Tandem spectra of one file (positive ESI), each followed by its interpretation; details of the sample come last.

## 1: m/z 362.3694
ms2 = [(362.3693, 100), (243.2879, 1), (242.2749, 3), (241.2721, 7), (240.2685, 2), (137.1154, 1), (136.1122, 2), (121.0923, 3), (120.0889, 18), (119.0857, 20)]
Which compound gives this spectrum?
By mass alone: 136.1122 C9H14N+, 119.0857 C9H11+. RT = 1217 s

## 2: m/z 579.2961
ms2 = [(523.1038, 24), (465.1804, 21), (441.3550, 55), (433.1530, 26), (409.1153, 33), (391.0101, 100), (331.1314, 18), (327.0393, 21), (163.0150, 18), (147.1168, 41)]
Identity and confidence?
By mass alone: 147.1168 C11H15+. RT = 1094 s

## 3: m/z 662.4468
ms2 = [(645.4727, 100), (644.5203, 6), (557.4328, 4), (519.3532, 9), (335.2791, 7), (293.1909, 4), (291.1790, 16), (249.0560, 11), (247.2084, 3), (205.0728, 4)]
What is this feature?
Composition C34H64NO11+; not identified further. This scan alone may not settle the call. Some main peaks are unassigned, so the spectrum may be mixed. RT = 1055 s

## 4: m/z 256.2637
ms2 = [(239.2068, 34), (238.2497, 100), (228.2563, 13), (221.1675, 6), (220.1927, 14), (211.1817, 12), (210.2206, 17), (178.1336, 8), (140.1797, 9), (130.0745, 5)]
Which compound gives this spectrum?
Tentative composition C16H34NO+. RT = 1065 s

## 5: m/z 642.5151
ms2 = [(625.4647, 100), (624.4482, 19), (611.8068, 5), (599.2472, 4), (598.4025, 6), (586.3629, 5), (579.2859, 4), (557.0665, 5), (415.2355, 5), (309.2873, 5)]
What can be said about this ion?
Composition C33H72NO10+; not identified further. This scan alone may not settle the call. Some main peaks are unassigned, so the spectrum may be mixed. RT = 1396 s

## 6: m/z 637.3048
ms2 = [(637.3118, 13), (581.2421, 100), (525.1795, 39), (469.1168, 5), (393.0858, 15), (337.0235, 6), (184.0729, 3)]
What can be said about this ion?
Losses from the precursor: C4H8 to 581.2421. Formula candidates: C27H50NaO15+ 0.31; C29H49O15+ 0.20. RT = 1212 s

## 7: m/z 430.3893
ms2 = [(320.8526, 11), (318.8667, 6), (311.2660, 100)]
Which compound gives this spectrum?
Tentative composition C25H52NO4+. This scan alone may not settle the call. Some main peaks are unassigned, so the spectrum may be mixed. RT = 1378 s

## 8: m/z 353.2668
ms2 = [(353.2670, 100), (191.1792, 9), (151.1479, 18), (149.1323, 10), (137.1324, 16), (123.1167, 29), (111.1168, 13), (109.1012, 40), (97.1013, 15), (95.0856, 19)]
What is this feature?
By mass alone: 151.1479 C11H19+, 149.1323 C11H17+, 137.1324 C10H17+, 123.1167 C9H15+, 111.1168 C8H15+, 109.1012 C8H13+, 97.1013 C7H13+, 95.0856 C7H11+. RT = 1250 s

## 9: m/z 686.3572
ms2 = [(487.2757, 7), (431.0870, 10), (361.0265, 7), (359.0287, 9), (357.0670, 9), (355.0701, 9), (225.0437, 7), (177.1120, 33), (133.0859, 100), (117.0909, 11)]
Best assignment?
By mass alone: 133.0859 C6H13O3+, 117.0909 C6H13O2+. Often a marker: 133.0859 (polyethylene glycol unit); isomers are possible. RT = 1337 s

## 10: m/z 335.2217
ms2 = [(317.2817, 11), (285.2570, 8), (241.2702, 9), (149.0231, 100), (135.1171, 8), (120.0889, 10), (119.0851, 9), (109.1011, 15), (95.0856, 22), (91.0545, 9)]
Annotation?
Tentative composition C20H31O4+. Confidence 0.68. RT = 1214 s.
Peak formulas, by exact mass: m/z 149.0231 C8H5O3+; m/z 135.1171 C10H15+; m/z 119.0851 C9H11+; m/z 109.1011 C8H13+; m/z 95.0856 C7H11+; m/z 91.0545 C7H7+

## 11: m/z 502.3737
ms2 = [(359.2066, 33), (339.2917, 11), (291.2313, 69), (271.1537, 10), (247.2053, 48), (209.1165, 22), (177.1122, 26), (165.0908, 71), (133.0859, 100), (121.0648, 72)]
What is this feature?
[M+NH4]+ of C27H48O7; a weak lead is CCCCCCCCCc1ccc(OCCOCCOCCOCCOCCOCCO)cc1 or something close to it. Likely class: Benzene and substituted derivatives. Confidence 0.51. RT = 1048 s.
Chance of each structure for C27H48O7 [M+NH4]+: CCCCCCCCCc1ccc(OCCOCCOCCOCCOCCOCCO)cc1, p=0.20; CCCCCCC(C)(C)c1ccc(OCCOCCOCCOCCOCCOCCO)cc1, p=0.20; CCC(C)CCC(CC)c1ccc(OCCOCCOCCOCCOCCOCCO)cc1, p=0.04; something else, p=0.56
Peak formulas, by exact mass: m/z 359.2066 C18H31O7+; m/z 339.2917 C24H37N+•; m/z 271.1537 C14H23O5+; m/z 247.2053 C17H27O+; m/z 209.1165 C12H17O3+; m/z 165.0908 C10H13O2+; m/z 121.0648 C8H9O+

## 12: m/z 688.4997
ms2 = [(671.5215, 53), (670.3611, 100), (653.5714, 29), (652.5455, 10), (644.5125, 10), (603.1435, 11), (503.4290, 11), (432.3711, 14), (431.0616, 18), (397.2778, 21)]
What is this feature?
Composition C37H70NO10+; not identified further. This ion alone may not settle the call. RT = 1424 s

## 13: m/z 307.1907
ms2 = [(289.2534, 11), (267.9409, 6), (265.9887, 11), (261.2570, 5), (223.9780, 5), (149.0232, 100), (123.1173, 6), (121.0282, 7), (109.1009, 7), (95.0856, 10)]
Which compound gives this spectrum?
Tentative composition C18H27O4+. This spectrum alone may not be enough to confirm it. Confidence 0.72. RT = 1446 s.
Peak formulas, by exact mass: m/z 149.0232 C8H5O3+; m/z 123.1173 C9H15+; m/z 121.0282 C7H5O2+; m/z 109.1009 C8H13+; m/z 95.0856 C7H11+

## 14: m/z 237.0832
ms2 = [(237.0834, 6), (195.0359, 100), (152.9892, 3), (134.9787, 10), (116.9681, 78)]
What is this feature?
Probably not a sample metabolite as such: calcium adduct ion, CaC8H21O3S+. Confidence 0.93. RT = 1262 s

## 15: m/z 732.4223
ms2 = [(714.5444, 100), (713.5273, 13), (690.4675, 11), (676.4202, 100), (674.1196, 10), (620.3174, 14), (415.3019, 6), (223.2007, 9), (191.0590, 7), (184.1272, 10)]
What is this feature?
Tentative composition C42H58N3O8+. This scan alone may not settle the call. RT = 1266 s

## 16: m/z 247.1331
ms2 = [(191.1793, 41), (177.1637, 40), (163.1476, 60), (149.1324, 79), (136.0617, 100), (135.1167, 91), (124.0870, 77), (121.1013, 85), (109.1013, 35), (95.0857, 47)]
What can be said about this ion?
Tentative composition C15H19O3+. Confidence 0.80. RT = 1470 s.
Peak formulas, by exact mass: m/z 163.1476 C12H19+ loss of C3O3; m/z 149.1324 C11H17+ loss of C4H2O3; m/z 135.1167 C10H15+; m/z 121.1013 C9H13+; m/z 109.1013 C8H13+; m/z 95.0857 C7H11+

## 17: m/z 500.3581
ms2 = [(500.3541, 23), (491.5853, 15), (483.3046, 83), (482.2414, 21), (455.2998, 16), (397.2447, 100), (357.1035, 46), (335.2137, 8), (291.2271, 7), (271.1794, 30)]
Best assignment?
Composition C27H50NO7+; not identified further. This scan alone may not settle the call. RT = 1056 s

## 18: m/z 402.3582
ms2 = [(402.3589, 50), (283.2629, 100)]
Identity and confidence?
Tentative composition C23H48NO4+. Confidence 0.89. RT = 1090 s.
Peak formulas, by exact mass: m/z 402.3589 precursor; m/z 283.2629 C18H35O2+

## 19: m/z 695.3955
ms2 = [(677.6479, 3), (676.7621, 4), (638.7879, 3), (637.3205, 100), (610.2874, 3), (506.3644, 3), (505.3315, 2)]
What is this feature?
Formula candidates: C32H59N2O14+ 0.08. RT = 1493 s

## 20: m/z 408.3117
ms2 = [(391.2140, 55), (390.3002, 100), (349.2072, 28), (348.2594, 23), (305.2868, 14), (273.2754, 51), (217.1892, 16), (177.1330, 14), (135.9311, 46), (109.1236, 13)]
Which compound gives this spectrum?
Tentative composition C24H42NO4+. RT = 1559 s

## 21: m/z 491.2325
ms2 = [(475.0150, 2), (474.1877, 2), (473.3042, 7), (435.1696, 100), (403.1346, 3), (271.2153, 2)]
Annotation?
Losses from the precursor: C4H8 to 435.1696. Formula candidates: C32H31N2O3+ 0.29. RT = 1102 s

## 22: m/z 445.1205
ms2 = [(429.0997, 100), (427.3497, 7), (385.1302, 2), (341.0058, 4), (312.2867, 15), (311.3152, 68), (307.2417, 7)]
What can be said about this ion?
Reads as siloxane background ion. This scan alone may not settle the call. Confidence 0.93. RT = 1521 s

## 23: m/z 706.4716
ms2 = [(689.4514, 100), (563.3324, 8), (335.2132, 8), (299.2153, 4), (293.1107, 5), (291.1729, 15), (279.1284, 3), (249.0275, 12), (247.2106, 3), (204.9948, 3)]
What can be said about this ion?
Tentative composition C36H68NO12+. This scan alone may not settle the call. RT = 1041 s

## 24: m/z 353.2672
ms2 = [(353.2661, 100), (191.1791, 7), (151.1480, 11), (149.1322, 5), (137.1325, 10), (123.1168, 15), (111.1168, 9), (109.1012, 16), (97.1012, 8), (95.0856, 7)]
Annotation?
Formula candidates: C21H37O4+ 0.51. The first would be C21H36O4 as [M+H]+. If C21H37O4+: main product ions: 191.1791 C14H23+, 151.1480 C11H19+, 149.1322 C11H17+, 137.1325 C10H17+, 123.1168 C9H15+, 111.1168 C8H15+, 109.1012 C8H13+, 97.1012 C7H13+, 95.0856 C7H11+. RT = 1353 s

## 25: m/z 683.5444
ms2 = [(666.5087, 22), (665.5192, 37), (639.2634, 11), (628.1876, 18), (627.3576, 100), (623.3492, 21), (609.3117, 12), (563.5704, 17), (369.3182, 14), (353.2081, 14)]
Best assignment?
Reads as siloxane background ion. This scan alone may not settle the call. Confidence 0.93. RT = 1405 s

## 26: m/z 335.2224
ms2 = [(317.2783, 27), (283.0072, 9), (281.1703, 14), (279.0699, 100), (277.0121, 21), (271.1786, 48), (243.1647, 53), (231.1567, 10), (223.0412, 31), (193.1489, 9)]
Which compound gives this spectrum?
Tentative composition C20H31O4+. This scan alone may not settle the call. Some main peaks are unassigned, so the spectrum may be mixed. RT = 1155 s

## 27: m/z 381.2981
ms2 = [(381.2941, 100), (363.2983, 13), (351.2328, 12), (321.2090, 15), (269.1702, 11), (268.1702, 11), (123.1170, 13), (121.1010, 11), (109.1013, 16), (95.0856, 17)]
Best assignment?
By mass alone: 123.1170 C9H15+, 121.1010 C9H13+, 109.1013 C8H13+, 95.0856 C7H11+. RT = 1571 s

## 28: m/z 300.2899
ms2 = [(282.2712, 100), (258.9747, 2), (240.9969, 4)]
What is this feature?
Tentative composition C18H38NO2+. Some main peaks are unassigned, so the spectrum may be mixed. RT = 1172 s

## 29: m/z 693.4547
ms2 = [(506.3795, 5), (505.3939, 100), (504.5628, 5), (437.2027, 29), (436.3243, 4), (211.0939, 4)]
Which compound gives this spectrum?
Composition C37H66NaO10+; not identified further. This scan alone may not settle the call. RT = 1427 s

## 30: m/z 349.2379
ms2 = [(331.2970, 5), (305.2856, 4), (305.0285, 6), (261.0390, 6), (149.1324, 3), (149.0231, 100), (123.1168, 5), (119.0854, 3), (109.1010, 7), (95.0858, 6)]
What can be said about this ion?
Formula candidates: C21H33O4+ 0.77. The first would be C21H32O4 as [M+H]+. If C21H33O4+: fragments: 149.0231 C8H5O3+, 123.1168 C9H15+, 109.1010 C8H13+, 95.0858 C7H11+. RT = 1245 s

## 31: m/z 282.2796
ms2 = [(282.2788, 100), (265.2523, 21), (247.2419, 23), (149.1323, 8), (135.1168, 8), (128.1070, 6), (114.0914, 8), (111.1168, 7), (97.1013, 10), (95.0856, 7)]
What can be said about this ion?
A weak lead: FA 18:1 amide, C18H35NO, [M+H]+. Confidence 0.61. RT = 1416 s.
Peak formulas, by exact mass: m/z 282.2788 precursor; m/z 265.2523 C18H33O+ loss of NH3; m/z 247.2419 C18H31+ loss of H2O + NH3; m/z 149.1323 C11H17+; m/z 135.1168 C10H15+; m/z 128.1070 C7H14NO+; m/z 114.0914 C6H12NO+; m/z 111.1168 C8H15+; m/z 97.1013 C7H13+; m/z 95.0856 C7H11+

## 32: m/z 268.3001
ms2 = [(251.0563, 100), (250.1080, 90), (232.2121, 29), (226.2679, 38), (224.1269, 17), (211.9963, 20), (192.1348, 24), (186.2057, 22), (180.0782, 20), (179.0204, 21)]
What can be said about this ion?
Tentative composition C18H38N+. RT = 1380 s

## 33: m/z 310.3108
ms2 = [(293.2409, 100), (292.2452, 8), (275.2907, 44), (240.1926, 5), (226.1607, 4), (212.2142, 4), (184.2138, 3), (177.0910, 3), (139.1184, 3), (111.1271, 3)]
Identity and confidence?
Composition C20H40NO+; not identified further. This ion alone may not settle the call. Some main peaks are unassigned, so the spectrum may be mixed. RT = 1571 s

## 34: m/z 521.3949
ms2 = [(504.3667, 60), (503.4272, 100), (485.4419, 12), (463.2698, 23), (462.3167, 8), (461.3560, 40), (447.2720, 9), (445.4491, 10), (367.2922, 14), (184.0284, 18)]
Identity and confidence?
Tentative composition C30H53N2O5+. RT = 1566 s

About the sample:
Source: Homo sapiens
MS platform: LTQ Orbitrap Velos
Study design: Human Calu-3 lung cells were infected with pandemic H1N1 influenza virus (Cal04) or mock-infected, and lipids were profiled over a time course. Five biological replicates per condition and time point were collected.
This injection: strain: Calu-3; time: 0 h; extract: MPLEx chloroform/methanol, organic phase (lipids); treatment: pandemic H1N1 influenza virus (Cal04); material: cultured lung cells, lipid extract; method: lipidomics LC-MS/MS, positive mode, C18 column, LTQ Orbitrap Velos
Title: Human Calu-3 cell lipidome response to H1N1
